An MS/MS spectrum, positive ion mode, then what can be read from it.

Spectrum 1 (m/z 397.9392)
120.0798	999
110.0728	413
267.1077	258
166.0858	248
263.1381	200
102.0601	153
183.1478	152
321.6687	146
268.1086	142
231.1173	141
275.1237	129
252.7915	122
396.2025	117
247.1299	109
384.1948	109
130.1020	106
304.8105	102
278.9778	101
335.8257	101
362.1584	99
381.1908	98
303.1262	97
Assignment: By mass alone: 120.0798 C8H10N+. No confident formula. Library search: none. RT = 4.2 min

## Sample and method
Organism or sample type: Homo sapiens
Instrument: maXis
Run details: material: cystic fibrosis sputum; treatment: uncultured sputum; clinical group: cystic fibrosis
Study: WinCF pH Experiment Dec 2015
Keywords: Cystic Fibrosis
